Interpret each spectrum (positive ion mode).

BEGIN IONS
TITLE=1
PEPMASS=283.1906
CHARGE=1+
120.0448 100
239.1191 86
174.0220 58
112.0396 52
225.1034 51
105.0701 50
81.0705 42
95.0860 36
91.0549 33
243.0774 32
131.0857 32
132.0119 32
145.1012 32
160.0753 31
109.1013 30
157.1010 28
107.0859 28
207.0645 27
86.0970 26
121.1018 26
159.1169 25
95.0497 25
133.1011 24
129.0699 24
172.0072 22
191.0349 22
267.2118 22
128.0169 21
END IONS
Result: Small ions: 133.1011 C10H13+, 121.1018 C9H13+, 109.1013 C8H13+, 107.0859 C8H11+, 105.0701 C8H9+, 95.0860 C7H11+, 95.0497 C6H7O+, 91.0549 C7H7+, 86.0970 C5H12N+. tR 10.6 min.

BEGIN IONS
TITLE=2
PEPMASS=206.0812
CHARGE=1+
101.0602 100 C5H9O2+
84.9603 71
95.0132 62 C5H3O2+
180.1020 57
134.0964 44 C9H12N+ (loss of C2O3)
162.0550 41 C9H8NO2+ (loss of C2H4O)
162.0910 41 C10H12NO+ (loss of CO2)
106.0656 37 C7H8N+
120.0810 28 C8H10N+ (loss of C3H2O3)
143.9969 25
148.0751 25 C9H10NO+ (loss of C2H2O2)
164.0165 24
149.0597 23 C9H9O2+ (loss of C2H3NO)
102.9707 21
134.0600 18 C8H8NO+ (loss of C3H4O2)
152.0705 17 C8H10NO2+ (loss of C3H2O)
120.0448 17 C7H6NO+ (loss of C4H6O2)
189.9958 14
137.0058 14
152.0165 14
190.0859 13
119.0857 13 C9H11+ (loss of C2HNO3)
120.9811 12
91.0548 12 C7H7+
165.0258 11
79.0549 11 C6H7+
148.1108 10
190.1217 10
END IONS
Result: Tentative composition C11H12NO3+. tR 10.5 min.

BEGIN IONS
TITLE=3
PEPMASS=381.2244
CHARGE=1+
381.2250 100 C19H34NaO6+ precursor
275.1980 75 C16H28NaO2+
129.0160 13 C3H6NaO4+
81.0704 10 C6H9+
105.0703 9 C8H9+
119.0857 8 C9H11+
93.0705 6 C7H9+
95.0861 6 C7H11+
178.0322 6
107.0858 6 C8H11+
182.0820 5
196.1120 5
135.1168 5 C10H15+
109.1015 4 C8H13+
363.1346 4
335.1386 4
91.0546 4 C7H7+
337.1548 3
121.1014 3 C9H13+
226.1223 3
133.1017 3
79.0549 3
160.0758 3
147.1172 2
349.1984 2
174.0224 2
95.0497 2
184.0760 2
END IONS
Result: Likely formula C19H34O6 ([M+Na]+, ion C19H34NaO6+). tR 10.6 min.

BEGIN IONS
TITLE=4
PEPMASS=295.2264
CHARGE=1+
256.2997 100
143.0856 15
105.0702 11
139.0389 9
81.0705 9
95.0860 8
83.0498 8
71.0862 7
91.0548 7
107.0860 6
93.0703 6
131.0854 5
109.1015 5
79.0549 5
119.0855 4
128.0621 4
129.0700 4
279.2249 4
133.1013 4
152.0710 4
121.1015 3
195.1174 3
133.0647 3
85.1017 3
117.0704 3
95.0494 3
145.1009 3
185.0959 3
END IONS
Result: Likely formula C18H30O3 ([M+H]+, ion C18H31O3+). Much of the strong signal is not assigned to this ion. tR 10.7 min.

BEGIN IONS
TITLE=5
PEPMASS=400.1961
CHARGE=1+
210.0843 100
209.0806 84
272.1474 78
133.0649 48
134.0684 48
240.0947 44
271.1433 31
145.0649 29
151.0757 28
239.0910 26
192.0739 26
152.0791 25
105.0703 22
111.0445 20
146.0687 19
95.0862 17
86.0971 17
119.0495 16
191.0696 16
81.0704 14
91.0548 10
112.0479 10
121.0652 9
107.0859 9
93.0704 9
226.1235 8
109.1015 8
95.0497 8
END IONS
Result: Small ions: 151.0757 C9H11O2+, 121.0652 C8H9O+, 111.0445 C6H7O2+, 109.1015 C8H13+, 107.0859 C8H11+, 105.0703 C8H9+, 95.0862 C7H11+, 95.0497 C6H7O+, 93.0704 C7H9+, 91.0548 C7H7+, 81.0704 C6H9+. tR 10.5 min.

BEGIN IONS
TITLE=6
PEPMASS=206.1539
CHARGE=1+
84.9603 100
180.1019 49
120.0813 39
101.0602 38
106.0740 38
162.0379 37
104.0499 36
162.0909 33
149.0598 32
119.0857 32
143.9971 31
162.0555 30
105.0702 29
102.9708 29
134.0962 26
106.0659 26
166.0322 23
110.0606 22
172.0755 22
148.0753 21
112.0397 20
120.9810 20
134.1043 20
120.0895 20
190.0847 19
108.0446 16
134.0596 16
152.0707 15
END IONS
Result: Tentative composition C13H20NO+. Much of the strong signal is not assigned to this ion. tR 10.4 min.

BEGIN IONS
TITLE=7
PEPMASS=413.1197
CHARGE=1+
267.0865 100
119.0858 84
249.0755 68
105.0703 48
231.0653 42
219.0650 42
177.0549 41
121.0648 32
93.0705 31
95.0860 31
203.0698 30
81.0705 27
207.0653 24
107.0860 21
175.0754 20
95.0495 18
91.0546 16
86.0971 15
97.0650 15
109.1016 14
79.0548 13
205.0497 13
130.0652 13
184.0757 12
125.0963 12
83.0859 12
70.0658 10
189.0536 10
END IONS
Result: Small ions: 130.0652 C9H8N+, 125.0963 C8H13O+, 121.0648 C8H9O+, 119.0858 C9H11+, 109.1016 C8H13+, 107.0860 C8H11+, 105.0703 C8H9+, 97.0650 C6H9O+, 95.0860 C7H11+, 95.0495 C6H7O+, 93.0705 C7H9+, 91.0546 C7H7+, 83.0859 C6H11+, 81.0705 C6H9+, 79.0548 C6H7+. Tentative formulas, best first: C17H21N2O10+ (score 0.19, explains 92%). tR 10.7 min.

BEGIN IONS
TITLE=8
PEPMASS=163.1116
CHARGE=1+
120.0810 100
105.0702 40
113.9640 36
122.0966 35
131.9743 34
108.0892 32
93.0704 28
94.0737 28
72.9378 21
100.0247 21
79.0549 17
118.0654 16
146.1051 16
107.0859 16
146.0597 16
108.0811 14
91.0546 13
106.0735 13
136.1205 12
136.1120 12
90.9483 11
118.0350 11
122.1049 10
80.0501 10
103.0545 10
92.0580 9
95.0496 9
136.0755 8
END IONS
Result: Small ions: 122.0966 C8H12N+, 120.0810 C8H10N+, 118.0654 C8H8N+, 108.0811 C7H10N+, 107.0859 C8H11+, 105.0702 C8H9+, 103.0545 C8H7+, 95.0496 C6H7O+, 93.0704 C7H9+, 91.0546 C7H7+. tR 10.6 min.

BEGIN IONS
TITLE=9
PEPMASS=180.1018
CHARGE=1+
137.1325 100
112.0760 92 C6H10NO+ (loss of C4H4O)
109.1015 85 C8H13+ (loss of C2HNO2)
136.1121 79 C9H14N+ (loss of CO2)
80.0501 53 C5H6N+
122.0967 46 C8H12N+ (loss of C2H2O2)
81.0705 41 C6H9+ (loss of C4H5NO2)
95.0861 39 C7H11+ (loss of C3H3NO2)
111.0682 32
164.1431 30
83.0862 30 C6H11+ (loss of C4H3NO2)
94.0655 28 C6H8N+ (loss of C4H6O2)
109.0651 25 C7H9O+ (loss of C3H5NO)
136.0759 24 C8H10NO+ (loss of C2H4O)
123.1170 23
165.1271 17
95.0496 16 C6H7O+ (loss of C4H7NO)
108.0813 15 C7H10N+ (loss of C3H4O2)
114.0917 15 C6H12NO+ (loss of C4H2O)
164.0698 13
164.0166 13
116.9722 13
84.0813 13 C5H10N+ (loss of C5H4O2)
107.0858 13 C8H11+ (loss of C2H3NO2)
110.0603 12 C6H8NO+ (loss of C4H6O)
147.1165 12
126.0914 12 C7H12NO+ (loss of C3H2O)
123.0806 11 C8H11O+ (loss of C2H3NO)
END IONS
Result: Likely formula C10H13NO2 ([M+H]+, ion C10H14NO2+). tR 10.6 min.

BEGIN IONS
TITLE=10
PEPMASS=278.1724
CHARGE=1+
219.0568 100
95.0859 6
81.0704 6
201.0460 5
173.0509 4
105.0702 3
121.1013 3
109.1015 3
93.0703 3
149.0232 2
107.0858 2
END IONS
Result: Small ions: 95.0859 C7H11+, 81.0704 C6H9+. tR 10.5 min.

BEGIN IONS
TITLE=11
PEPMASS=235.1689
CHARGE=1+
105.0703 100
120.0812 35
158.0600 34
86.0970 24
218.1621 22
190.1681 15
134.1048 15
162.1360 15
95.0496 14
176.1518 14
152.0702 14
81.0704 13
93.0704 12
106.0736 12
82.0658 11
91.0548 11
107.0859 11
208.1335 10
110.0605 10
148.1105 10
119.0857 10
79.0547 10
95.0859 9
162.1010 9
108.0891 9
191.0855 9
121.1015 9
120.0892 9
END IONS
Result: Small ions: 121.1015 C9H13+, 119.0857 C9H11+, 107.0859 C8H11+, 105.0703 C8H9+, 95.0859 C7H11+, 95.0496 C6H7O+, 93.0704 C7H9+, 91.0548 C7H7+, 86.0970 C5H12N+, 81.0704 C6H9+, 79.0547 C6H7+. tR 10.5 min.

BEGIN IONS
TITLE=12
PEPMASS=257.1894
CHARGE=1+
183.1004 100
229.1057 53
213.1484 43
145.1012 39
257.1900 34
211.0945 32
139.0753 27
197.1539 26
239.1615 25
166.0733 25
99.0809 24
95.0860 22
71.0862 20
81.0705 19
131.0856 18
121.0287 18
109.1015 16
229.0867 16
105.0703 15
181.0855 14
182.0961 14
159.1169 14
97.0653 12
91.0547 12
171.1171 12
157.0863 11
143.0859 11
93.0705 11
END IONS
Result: Small ions: 171.1171 C13H15+, 159.1169 C12H15+, 145.1012 C11H13+, 143.0859 C11H11+, 131.0856 C10H11+, 109.1015 C8H13+, 105.0703 C8H9+, 99.0809 C6H11O+, 97.0653 C6H9O+, 95.0860 C7H11+, 93.0705 C7H9+, 91.0547 C7H7+, 81.0705 C6H9+. tR 10.5 min.

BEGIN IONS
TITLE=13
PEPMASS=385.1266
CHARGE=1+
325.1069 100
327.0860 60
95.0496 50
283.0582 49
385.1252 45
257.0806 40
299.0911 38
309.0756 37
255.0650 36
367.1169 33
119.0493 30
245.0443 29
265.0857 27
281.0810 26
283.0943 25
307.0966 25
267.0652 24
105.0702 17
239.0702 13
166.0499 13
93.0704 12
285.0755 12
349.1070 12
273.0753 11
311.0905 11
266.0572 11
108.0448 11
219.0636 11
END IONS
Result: Likely metal adduct ion. tR 10.6 min.

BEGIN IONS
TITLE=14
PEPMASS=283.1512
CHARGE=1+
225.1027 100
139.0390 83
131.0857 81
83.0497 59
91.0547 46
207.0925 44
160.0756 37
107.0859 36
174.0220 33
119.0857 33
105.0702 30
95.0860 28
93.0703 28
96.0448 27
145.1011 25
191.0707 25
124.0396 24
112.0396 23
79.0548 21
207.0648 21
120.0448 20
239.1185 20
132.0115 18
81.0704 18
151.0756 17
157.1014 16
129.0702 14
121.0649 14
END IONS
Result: Small ions: 160.0756 C10H10NO+, 157.1014 C12H13+, 145.1011 C11H13+, 131.0857 C10H11+, 129.0702 C10H9+, 119.0857 C9H11+, 107.0859 C8H11+, 105.0702 C8H9+, 95.0860 C7H11+, 93.0703 C7H9+, 91.0547 C7H7+, 83.0497 C5H7O+, 81.0704 C6H9+, 79.0548 C6H7+. tR 10.7 min.

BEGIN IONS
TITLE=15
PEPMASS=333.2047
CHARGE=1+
105.0703 100 C8H9+
317.2098 84
273.1827 57
81.0704 56 C6H9+
95.0860 54 C7H11+
93.0704 50 C7H9+
119.0857 42 C9H11+
91.0547 39 C7H7+
107.0860 36 C8H11+
121.1013 33 C9H13+
79.0548 33 C6H7+
299.1994 33
109.1016 32 C8H13+
133.1013 32 C10H13+
145.1014 30 C11H13+
123.0805 28 C8H11O+
131.0855 28 C10H11+
147.1168 26 C11H15+
98.9846 22
159.1164 20 C12H15+
135.0805 20 C9H11O+
121.0650 20 C8H9O+
95.0496 20 C6H7O+
97.0653 18 C6H9O+
109.0653 18 C7H9O+
107.0494 18 C7H7O+
117.0706 18 C9H9+
151.1125 17 C10H15O+
END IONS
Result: Tentative composition C20H29O4+. A better scan would help confirm this. tR 10.4 min.

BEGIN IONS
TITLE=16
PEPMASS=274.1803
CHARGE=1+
233.1535 100 C15H21O2+ (loss of C2H3N)
192.0478 32
274.1808 23 C17H24NO2+ precursor
215.1429 18 C15H19O+ (loss of C2H5NO)
187.1481 15 C14H19+ (loss of C3H5NO2)
145.1012 9 C11H13+
88.0762 9 C4H10NO+
175.1117 8 C12H15O+ (loss of C5H9NO)
121.0650 8 C8H9O+
109.1015 7 C8H13+
106.0866 7 C4H12NO2+
163.1478 6 C12H19+
256.2631 6
93.0704 6 C7H9+
70.0659 5 C4H8N+
105.0703 5 C8H9+
162.0441 5
107.0860 5 C8H11+
125.0599 4 C7H9O2+
81.0705 4 C6H9+
86.0968 4 C5H12N+
205.1591 4
95.0860 4
131.0853 4
228.1028 3
222.0725 3
218.0637 3
119.0859 3
END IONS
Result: Tentative composition C17H24NO2+. tR 10.7 min.

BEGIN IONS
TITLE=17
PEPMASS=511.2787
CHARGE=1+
511.2829 100 C29H39N2O6+ precursor
493.2687 81
475.2587 61 C29H35N2O4+ (loss of 2 H2O)
420.2170 46 C26H30NO4+ (loss of C3H9NO2)
109.1014 39 C8H13+
100.0398 36 C4H6NO2+
366.1579 36 C21H22N2O4+•
139.0866 34 C7H11N2O+
370.3029 34
81.0706 31 C6H9+
438.2278 31 C26H32NO5+ (loss of C3H7NO)
183.0774 31 C8H11N2O3+
367.1642 29
352.1903 27 C22H26NO3+
182.0819 24 C9H12NO3+
105.0702 22 C8H9+
70.0659 21 C4H8N+
121.1015 21 C9H13+
251.1801 21 C19H23+
392.2233 20 C25H30NO3+
95.0860 20 C7H11+
93.0703 19 C7H9+
402.2085 19
91.0547 18 C7H7+
154.0503 17 C7H8NO3+
107.0859 17 C8H11+
140.0700 17 C7H10NO2+
160.0754 17 C10H10NO+
END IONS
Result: Likely formula C29H38N2O6 ([M+H]+, ion C29H39N2O6+). tR 10.5 min.

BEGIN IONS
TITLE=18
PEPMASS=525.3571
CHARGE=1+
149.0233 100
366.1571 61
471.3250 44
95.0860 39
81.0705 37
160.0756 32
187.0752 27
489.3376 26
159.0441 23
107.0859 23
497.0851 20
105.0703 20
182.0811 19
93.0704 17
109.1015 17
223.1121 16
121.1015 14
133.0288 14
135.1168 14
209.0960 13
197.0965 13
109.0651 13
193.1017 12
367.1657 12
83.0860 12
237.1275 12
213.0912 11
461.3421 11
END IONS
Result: Losses from the precursor: 2 H2O to 489.3376, CH2O2 + H2O to 461.3421. Small ions: 160.0756 C10H10NO+, 135.1168 C10H15+, 121.1015 C9H13+, 109.1015 C8H13+, 109.0651 C7H9O+, 107.0859 C8H11+, 105.0703 C8H9+, 95.0860 C7H11+, 93.0704 C7H9+, 83.0860 C6H11+, 81.0705 C6H9+. tR 10.5 min.

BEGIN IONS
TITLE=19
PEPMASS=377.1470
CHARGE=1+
293.1260 100 C16H18N2NaO2+ (loss of C4H4O2)
377.1485 25 C20H22N2NaO4+ precursor
END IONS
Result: Tentative composition C20H22N2NaO4+. tR 10.6 min.

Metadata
Mass spectrometer: Q Exactive
Run type: medium control
Medium: modified YMS agar
Extract: ethyl acetate
Title: Streptomyces scabiei 87.22 MYMm/YMSm/OBA positive and negative ionization mode
